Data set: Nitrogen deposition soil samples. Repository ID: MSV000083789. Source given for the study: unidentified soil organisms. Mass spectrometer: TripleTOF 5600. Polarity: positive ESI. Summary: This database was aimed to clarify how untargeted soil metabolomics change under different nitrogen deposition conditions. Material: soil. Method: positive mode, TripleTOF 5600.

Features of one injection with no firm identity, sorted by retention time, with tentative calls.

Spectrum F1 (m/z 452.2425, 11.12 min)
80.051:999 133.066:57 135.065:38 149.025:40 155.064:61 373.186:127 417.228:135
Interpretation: Low-mass fragments fit 80.051 C5H6N+. Ranked ion formulas (unconfirmed): C20H39NO8P+ (100% of fragment height). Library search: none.

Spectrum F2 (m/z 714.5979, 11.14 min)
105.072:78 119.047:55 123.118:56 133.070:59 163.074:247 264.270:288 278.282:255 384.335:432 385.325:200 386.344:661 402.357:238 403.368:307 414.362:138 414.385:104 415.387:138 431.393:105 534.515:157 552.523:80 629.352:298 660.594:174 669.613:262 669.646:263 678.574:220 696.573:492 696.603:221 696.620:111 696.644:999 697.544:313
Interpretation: Losses from the precursor: 2 H2O to 678.574. Low-mass fragments fit 123.118 C9H15+. Formula: undetermined. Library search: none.

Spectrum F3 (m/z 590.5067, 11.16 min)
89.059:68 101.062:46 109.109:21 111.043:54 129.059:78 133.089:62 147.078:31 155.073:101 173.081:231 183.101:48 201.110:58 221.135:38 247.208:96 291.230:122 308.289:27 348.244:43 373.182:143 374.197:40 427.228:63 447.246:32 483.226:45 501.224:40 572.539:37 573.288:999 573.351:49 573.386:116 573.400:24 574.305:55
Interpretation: Ion formula probably C35H69NNaO4+. This ion alone may not settle the call.

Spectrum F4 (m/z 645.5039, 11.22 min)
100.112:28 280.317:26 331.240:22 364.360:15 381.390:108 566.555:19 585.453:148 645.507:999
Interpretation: Ion formula probably C38H70NaO6+. This ion alone may not settle the call.

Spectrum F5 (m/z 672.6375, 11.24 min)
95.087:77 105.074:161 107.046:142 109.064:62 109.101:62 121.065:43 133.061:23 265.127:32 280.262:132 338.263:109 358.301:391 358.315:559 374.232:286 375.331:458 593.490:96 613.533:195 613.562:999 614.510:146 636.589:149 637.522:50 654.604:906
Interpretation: Losses from the precursor: C3H9N to 613.562. Low-mass fragments fit 95.087 C7H11+. Formula: undetermined. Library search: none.

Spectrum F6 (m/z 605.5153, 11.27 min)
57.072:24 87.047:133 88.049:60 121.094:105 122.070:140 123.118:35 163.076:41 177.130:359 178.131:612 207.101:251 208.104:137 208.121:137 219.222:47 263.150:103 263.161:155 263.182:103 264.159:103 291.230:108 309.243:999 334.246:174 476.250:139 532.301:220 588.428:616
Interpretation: Ion formula probably C38H69O5+. This ion alone may not settle the call.

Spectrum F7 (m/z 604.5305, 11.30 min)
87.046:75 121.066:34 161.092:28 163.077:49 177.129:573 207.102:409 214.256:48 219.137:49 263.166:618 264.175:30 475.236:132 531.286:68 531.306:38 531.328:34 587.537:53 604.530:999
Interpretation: Ion formula C36H71NNaO4+; adduct and structure open. This ion alone may not settle the call.

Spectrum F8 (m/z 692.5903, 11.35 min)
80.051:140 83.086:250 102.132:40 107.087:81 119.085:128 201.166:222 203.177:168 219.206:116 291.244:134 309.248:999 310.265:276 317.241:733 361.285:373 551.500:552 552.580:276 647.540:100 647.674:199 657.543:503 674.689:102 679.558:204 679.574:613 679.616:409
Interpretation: Low-mass fragments fit 107.087 C8H11+, 83.086 C6H11+, 80.051 C5H6N+. Formula: undetermined. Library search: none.
